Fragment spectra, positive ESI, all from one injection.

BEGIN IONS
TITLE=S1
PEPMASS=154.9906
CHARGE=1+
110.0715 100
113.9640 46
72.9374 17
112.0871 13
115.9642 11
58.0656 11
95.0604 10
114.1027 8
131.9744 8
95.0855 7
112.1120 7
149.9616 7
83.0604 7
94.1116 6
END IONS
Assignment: Reads as iron adduct ion (FeC4H7N2O+). This scan alone may not settle the call. RT = 405 s

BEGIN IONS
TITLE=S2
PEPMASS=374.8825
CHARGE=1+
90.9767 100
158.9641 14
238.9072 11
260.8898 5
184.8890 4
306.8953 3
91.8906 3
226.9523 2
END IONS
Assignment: Likely inorganic or metal-containing ion. RT = 407 s

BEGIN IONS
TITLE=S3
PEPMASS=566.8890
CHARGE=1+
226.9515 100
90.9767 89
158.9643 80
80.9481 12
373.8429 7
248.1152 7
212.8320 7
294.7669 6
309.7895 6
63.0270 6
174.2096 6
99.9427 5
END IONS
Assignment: Likely inorganic or metal-containing ion. RT = 406 s

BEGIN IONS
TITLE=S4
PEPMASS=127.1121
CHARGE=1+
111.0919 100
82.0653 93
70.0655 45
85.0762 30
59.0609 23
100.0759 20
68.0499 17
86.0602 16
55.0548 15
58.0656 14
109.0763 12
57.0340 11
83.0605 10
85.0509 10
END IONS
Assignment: Small ions: 111.0919 C6H11N2+, 85.0762 C4H9N2+, 82.0653 C5H8N+, 70.0655 C4H8N+, 59.0609 C2H7N2+. Commonly read as 70.0655 (proline immonium), though other structures fit. RT = 401 s

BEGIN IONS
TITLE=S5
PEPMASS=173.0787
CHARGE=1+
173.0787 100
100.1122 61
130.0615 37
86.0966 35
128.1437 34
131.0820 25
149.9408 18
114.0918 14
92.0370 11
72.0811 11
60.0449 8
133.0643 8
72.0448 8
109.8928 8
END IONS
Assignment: Small ions: 131.0820 C5H11N2O2+. RT = 405 s

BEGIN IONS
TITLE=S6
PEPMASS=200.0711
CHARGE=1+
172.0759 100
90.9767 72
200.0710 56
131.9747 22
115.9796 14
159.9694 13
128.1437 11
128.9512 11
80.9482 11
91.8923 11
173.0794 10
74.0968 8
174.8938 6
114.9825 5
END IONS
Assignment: Neutral losses: CO to 172.0759. RT = 402 s

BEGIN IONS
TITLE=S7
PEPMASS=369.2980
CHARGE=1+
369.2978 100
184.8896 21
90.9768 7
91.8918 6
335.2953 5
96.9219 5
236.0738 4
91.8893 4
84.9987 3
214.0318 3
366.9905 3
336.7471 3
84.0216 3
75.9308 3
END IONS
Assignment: Ion formula C20H42NaO4+; adduct and structure open. This ion alone may not settle the call. RT = 400 s

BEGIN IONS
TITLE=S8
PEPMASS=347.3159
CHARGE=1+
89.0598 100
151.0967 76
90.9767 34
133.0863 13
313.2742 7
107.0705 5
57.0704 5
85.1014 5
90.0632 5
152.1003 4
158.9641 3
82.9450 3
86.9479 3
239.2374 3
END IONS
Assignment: Peaks explained: 313.2742 C19H37O3+, 151.0967 C6H15O4+, 107.0705 C4H11O3+, 57.0704 C4H9+. Likely 2-[2-(2-tetradecoxyethoxy)ethoxy]ethanol, CCCCCCCCCCCCCCOCCOCCOCCO or a close isomer (C20H42O4, [M+H]+). Class: Organooxygen compounds. RT = 399 s.
Ranked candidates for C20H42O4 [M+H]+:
  2-[2-(2-tetradecoxyethoxy)ethoxy]ethanol, CCCCCCCCCCCCCCOCCOCCOCCO, p=73%
  something else, p=27%

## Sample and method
Organism or sample type: Homo sapiens
Acquired on: Q Exactive
Study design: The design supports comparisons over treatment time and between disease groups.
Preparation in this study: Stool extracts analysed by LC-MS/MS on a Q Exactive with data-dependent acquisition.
Time: week 0
Material: feces
Clinical group: Crohn's disease
Data set: Untargeted Metabolomics Samples UCSD
